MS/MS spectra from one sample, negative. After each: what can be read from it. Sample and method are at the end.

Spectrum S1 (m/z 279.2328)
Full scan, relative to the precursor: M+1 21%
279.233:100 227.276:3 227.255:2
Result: Ion formula probably C18H31O2-. Another ion of the same compound would help confirm this. Elutes at 7.9 min. CE 25.

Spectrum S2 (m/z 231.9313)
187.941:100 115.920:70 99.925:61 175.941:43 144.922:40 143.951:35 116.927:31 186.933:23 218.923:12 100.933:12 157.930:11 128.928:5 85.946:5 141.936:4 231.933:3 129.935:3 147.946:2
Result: Reads as inorganic or metal-containing ion. Elutes at 8.0 min. CE 25.

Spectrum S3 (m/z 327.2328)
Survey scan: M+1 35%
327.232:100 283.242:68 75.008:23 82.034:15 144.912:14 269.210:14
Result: Precursor loses CO2 to 283.242. Ion formula probably C22H31O2-. May be an in-source fragment. Elutes at 8.0 min. CE 25.

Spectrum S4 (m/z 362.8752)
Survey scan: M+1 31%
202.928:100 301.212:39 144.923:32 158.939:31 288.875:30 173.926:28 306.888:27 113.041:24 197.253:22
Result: Reads as inorganic or metal-containing ion. Elutes at 8.0 min. CE 25.

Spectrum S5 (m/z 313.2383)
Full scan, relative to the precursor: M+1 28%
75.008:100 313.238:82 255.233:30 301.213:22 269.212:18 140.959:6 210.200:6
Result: Fragments: 269.212 C16H29O3-, 255.233 C16H31O2-. Likely formula C18H34O4 ([M-H]-, ion C18H33O4-). Elutes at 8.1 min. CE 25.

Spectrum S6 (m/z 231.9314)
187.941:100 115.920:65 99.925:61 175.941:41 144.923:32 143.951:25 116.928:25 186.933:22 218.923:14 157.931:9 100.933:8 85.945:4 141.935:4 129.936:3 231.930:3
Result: Reads as inorganic or metal-containing ion. Elutes at 8.1 min. CE 25.

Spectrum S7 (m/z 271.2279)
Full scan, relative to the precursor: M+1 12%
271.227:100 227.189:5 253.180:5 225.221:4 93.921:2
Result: Ion formula probably C16H31O3-. Elutes at 8.2 min. CE 25.

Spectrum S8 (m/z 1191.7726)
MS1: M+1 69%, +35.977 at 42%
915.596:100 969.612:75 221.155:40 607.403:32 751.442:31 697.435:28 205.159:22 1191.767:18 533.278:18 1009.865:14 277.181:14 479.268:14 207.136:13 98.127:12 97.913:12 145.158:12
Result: Ion formula probably C73H107O13-. Elutes at 8.2 min. CE 25.

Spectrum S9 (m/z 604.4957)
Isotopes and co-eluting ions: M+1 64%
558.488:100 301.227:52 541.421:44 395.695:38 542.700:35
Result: Precursor loses CH2O2 to 558.488. Ion formula probably C37H66NO5-. Elutes at 8.3 min. CE 25.

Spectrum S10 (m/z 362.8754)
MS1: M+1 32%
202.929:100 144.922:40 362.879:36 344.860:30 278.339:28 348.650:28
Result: Reads as inorganic or metal-containing ion. Elutes at 8.3 min. CE 25.

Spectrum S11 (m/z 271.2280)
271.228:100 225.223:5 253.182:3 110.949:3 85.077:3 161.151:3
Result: Precursor loses CH2O2 to 225.223. Composition C16H31O3-; not identified further. Elutes at 8.3 min. CE 25.

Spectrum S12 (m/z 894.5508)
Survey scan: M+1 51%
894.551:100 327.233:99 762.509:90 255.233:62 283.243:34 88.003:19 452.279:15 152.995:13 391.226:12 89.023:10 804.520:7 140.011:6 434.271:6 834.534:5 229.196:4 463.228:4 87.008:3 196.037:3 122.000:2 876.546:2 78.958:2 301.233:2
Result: Precursor loses C5H8O4 to 762.509. Likely formula C48H82NO12P ([M-H]-, ion C48H81NO12P-). Class: Glycerophospholipids. Elutes at 8.3 min. CE 25.

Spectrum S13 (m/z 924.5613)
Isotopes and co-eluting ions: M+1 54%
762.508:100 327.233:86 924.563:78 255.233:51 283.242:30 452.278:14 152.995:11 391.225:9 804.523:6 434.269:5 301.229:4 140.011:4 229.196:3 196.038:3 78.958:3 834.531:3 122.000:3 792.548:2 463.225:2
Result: Precursor loses C6H10O5 to 762.508. Main product ions: 762.508 C43H73NO8P-, 327.233 C22H31O2-. [M-H]- of C49H84NO13P; a weak lead is CCC=CCC=CCC=CCC=CCC=CCC=CCCC(=O)OC(COC(=O)CCCCCCCCCCCCCCC)COP(=O)(O)OCCNCC1(O)OCC(O)C(O)C1O or something close to it. Elutes at 8.5 min. CE 25.
Ranked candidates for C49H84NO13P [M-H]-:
- CCC=CCC=CCC=CCC=CCC=CCC=CCCC(=O)OC(COC(=O)CCCCCCCCCCCCCCC)COP(=O)(O)OCCNCC1(O)OCC(O)C(O)C1O, p=0.64
- CCC=CCC=CCC=CCC=CCC=CCC=CCCC(=O)OC(COC1OC(COC(=O)CCCCCCCCCCCCCCC)C(O)C(O)C1O)COP(=O)(O)OCCN (in silico), p=0.03
- not listed, p=0.33

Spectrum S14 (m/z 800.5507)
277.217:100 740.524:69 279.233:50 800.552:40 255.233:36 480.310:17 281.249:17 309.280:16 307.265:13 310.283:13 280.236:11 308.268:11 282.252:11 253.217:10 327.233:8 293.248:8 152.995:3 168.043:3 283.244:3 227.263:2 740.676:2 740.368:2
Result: Ion formula probably C41H79NNaO12-. Another ion of the same compound would help confirm this. Elutes at 8.5 min. CE 25.

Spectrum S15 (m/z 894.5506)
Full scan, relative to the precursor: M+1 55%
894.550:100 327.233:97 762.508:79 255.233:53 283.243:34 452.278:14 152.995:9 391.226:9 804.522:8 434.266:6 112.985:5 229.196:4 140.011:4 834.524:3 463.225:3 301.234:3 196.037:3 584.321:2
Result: Precursor loses C5H8O4 to 762.508. Likely formula C48H82NO12P ([M-H]-, ion C48H81NO12P-). Class: Glycerophospholipids. Elutes at 8.6 min. CE 25.

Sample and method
Source: Mus musculus
Mass spectrometer: Thermo Q Exactive Plus Orbitrap
Preparation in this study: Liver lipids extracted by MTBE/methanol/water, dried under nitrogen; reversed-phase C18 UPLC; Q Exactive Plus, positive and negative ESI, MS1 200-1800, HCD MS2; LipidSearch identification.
Material: liver
Method: negative mode, reversed phase C18
Treatment: 24 h fasting, no NAC
Genotype: wild type
This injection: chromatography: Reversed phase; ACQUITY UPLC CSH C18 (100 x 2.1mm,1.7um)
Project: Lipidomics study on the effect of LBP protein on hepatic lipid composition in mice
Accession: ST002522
